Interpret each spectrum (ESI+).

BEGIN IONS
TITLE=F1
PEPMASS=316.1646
86.097 388 C5H12N+
118.063 545
130.067 999
157.074 393
158.060 710 C10H8NO+
164.071 375 C9H10NO2+
175.088 608 C10H11N2O+
243.156 554
270.171 584
298.154 902 C17H20N3O2+ loss of H2O
END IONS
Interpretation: Composition C17H22N3O3+; not identified further. RT = 14.3 min

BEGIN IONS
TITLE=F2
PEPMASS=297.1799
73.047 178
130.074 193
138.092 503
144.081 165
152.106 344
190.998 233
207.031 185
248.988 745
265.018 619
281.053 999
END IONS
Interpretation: Ion formula probably C15H25N2O4+. A better scan would help confirm this. Some main peaks are unassigned, so the spectrum may be mixed. RT = 14.4 min

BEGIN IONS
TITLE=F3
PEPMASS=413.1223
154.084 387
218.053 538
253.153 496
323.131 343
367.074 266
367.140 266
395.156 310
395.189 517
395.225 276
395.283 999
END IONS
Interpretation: Composition C20H22NaO8+; not identified further. Another ion of the same compound would help confirm this. RT = 14.2 min

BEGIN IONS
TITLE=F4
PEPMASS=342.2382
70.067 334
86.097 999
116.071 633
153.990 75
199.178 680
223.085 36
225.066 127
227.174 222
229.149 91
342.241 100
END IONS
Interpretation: By mass alone: 116.071 C5H10NO2+, 86.097 C5H12N+. No formula scored well. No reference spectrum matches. RT = 14.3 min

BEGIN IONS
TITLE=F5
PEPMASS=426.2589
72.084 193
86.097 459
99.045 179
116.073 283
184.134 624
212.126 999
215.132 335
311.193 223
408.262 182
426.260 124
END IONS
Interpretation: By mass alone: 99.045 C5H7O2+, 86.097 C5H12N+. No formula scored well. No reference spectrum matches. RT = 14.4 min

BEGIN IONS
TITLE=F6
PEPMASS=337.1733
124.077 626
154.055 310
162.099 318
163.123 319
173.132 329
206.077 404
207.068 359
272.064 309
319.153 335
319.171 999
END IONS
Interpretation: By mass alone: 163.123 C10H15N2+. No formula scored well. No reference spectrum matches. RT = 14.4 min

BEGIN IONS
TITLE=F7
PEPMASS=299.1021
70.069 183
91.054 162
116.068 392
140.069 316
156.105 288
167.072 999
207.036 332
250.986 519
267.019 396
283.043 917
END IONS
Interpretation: By mass alone: 91.054 C7H7+. No formula scored well. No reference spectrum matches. RT = 14.3 min

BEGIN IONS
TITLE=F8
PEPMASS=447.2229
86.097 588 C5H12N+
120.081 999 C8H10N+
166.087 658 C9H12NO2+
169.062 94 C7H9N2O3+
207.027 186 C8H5N3O4+•
254.151 346 C12H20N3O3+
279.176 104 C20H23O+
282.148 157
401.219 166 C21H29N4O4+ loss of CH2O2
429.145 215
END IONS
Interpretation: Ion formula probably C22H31N4O6+. RT = 14.2 min

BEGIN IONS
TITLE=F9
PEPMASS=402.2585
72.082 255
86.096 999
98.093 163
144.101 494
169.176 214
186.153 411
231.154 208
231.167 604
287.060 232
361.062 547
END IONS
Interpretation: By mass alone: 86.096 C5H12N+, 72.082 C4H10N+. No formula scored well. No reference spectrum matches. RT = 14.3 min

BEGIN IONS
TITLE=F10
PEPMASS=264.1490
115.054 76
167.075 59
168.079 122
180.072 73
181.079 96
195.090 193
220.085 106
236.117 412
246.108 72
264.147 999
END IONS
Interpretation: Losses from the precursor: C2H4 to 236.117. By mass alone: 115.054 C9H7+. No formula scored well. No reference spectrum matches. RT = 14.3 min

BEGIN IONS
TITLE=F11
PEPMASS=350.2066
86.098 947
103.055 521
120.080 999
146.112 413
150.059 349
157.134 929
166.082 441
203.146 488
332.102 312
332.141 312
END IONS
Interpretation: Likely formula C18H27N3O4 ([M+H]+, ion C18H28N3O4+). RT = 14.4 min

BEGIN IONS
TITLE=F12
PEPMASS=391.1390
71.086 47 C5H11+
121.029 44 C7H5O2+
149.023 999 C8H5O3+
149.059 49 C9H9O2+
151.039 122 C8H7O3+
167.031 49
283.093 53
299.113 27
355.263 67
373.128 31
END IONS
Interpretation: Likely formula C20H22O8 ([M+H]+, ion C20H23O8+). RT = 14.2 min

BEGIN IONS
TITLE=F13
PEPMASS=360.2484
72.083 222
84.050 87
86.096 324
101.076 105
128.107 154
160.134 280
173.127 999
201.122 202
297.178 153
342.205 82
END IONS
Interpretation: By mass alone: 160.134 C8H18NO2+, 86.096 C5H12N+. No formula scored well. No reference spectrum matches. RT = 14.4 min

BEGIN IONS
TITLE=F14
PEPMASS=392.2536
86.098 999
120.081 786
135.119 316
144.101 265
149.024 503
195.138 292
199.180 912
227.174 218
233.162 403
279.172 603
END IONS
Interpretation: By mass alone: 120.081 C8H10N+, 86.098 C5H12N+. Formula candidates: C21H34N3O4+, score 0.38. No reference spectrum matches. RT = 14.3 min

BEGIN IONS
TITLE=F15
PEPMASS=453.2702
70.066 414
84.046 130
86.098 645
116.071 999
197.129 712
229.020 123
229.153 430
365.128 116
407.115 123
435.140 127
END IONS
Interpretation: By mass alone: 116.071 C5H10NO2+, 86.098 C5H12N+. No formula scored well. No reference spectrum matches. RT = 14.4 min

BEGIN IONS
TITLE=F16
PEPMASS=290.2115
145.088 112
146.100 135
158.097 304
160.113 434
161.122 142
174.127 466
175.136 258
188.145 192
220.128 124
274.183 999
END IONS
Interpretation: By mass alone: 160.113 C11H14N+, 158.097 C11H12N+. No formula scored well. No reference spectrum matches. RT = 14.3 min

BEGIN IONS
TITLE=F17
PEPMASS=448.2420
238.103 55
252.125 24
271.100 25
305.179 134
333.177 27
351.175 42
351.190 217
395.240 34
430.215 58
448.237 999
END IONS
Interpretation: Formula candidates: C27H34N3OS+, score 0.12. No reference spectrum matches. RT = 14.4 min

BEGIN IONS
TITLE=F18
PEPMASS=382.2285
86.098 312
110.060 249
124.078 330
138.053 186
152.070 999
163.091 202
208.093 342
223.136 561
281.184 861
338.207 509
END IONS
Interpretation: No formula scored well. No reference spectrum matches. RT = 14.4 min

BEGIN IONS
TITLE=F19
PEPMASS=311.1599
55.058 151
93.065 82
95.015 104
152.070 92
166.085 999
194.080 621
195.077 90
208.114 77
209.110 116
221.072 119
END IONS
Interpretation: Ion formula probably C18H24NaO3+. Another ion of the same compound would help confirm this. Some main peaks are unassigned, so the spectrum may be mixed. RT = 14.3 min

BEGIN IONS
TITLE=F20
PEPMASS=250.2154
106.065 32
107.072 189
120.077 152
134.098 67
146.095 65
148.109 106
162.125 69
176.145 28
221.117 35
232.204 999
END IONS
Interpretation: Losses from the precursor: H2O to 232.204. No formula scored well. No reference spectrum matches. RT = 14.4 min

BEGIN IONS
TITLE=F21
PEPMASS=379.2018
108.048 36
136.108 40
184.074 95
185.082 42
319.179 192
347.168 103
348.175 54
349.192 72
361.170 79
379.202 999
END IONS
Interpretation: Losses from the precursor: CH2O to 349.192. No formula scored well. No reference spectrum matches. RT = 14.2 min

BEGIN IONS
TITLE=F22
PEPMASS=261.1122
77.038 172 C6H5+
128.055 147
131.050 373 C9H7O+
159.047 151
165.070 999 C13H9+ loss of C2H8O4
166.078 420 C13H10+•
175.051 172
183.075 279
199.111 306 C14H15O+ loss of CH2O3
225.084 212
END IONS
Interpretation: Likely formula C15H16O4 ([M+H]+, ion C15H17O4+). RT = 14.4 min

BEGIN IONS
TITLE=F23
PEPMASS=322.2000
122.061 123 C7H8NO+
123.070 59
137.085 73
192.138 62 C12H18NO+
206.159 77
220.135 138 C13H18NO2+
276.179 118
276.196 493 C17H26NO2+ loss of CH2O2
304.194 194
322.199 999 precursor
END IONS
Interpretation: Likely formula C18H27NO4 ([M+H]+, ion C18H28NO4+). RT = 14.3 min

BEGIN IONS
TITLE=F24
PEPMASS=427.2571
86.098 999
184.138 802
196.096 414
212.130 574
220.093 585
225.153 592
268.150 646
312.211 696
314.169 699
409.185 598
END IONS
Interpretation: No formula scored well. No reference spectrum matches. RT = 14.4 min

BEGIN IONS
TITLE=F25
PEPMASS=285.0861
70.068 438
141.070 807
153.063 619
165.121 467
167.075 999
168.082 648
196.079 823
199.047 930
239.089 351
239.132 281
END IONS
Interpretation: Ion formula probably C15H13N2O4+. Some main peaks are unassigned, so the spectrum may be mixed. RT = 14.3 min

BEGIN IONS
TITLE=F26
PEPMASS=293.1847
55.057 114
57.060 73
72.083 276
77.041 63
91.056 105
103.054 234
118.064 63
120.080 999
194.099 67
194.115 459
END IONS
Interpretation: By mass alone: 103.054 C8H7+. No formula scored well. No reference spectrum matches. RT = 14.4 min

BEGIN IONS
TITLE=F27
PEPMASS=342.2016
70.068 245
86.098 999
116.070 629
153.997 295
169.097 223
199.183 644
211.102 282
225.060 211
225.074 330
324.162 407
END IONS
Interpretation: Ion formula probably C16H28N3O5+. The call may need more than this one scan. Some main peaks are unassigned, so the spectrum may be mixed. RT = 14.2 min

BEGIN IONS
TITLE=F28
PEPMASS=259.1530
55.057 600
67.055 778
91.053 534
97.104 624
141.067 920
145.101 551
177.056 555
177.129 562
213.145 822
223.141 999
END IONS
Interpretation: By mass alone: 145.101 C11H13+, 67.055 C5H7+. No formula scored well. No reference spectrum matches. RT = 14.3 min

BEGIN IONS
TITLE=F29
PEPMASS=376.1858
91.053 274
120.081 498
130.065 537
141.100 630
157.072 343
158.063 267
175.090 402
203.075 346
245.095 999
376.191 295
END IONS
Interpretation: By mass alone: 130.065 C9H8N+, 120.081 C8H10N+. No formula scored well. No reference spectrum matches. RT = 14.3 min

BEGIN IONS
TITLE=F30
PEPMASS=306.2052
72.081 174 C4H10N+
134.097 822 C9H12N+
145.066 144 C10H9O+
211.142 331
217.048 190
250.187 143
260.088 214
278.187 951 C17H26O3+•
288.194 999
306.208 359 precursor
END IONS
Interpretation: Likely formula C18H27NO3 ([M+H]+, ion C18H28NO3+). RT = 14.3 min

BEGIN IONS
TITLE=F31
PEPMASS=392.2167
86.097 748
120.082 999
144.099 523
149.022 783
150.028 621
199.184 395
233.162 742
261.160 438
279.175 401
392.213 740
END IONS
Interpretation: By mass alone: 86.097 C5H12N+. No formula scored well. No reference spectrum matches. RT = 14.2 min

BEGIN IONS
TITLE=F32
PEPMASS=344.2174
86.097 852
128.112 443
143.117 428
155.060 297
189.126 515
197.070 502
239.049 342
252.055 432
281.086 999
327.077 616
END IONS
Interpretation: By mass alone: 86.097 C5H12N+. No formula scored well. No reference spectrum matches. RT = 14.4 min

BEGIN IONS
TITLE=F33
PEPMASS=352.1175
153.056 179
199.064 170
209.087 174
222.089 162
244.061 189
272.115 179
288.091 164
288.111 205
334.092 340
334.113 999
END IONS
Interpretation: Ion formula probably C20H18NO5+. Some main peaks are unassigned, so the spectrum may be mixed. RT = 14.2 min

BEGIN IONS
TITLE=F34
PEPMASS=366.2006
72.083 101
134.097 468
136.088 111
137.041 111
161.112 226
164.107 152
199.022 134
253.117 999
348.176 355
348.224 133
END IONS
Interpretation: By mass alone: 134.097 C9H12N+. No formula scored well. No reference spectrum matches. RT = 14.4 min

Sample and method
Source given for the study: vinegar
Mass spectrometer: Agilent 5977B,  TripleTOF5600
Material: commercial vinegar
Study: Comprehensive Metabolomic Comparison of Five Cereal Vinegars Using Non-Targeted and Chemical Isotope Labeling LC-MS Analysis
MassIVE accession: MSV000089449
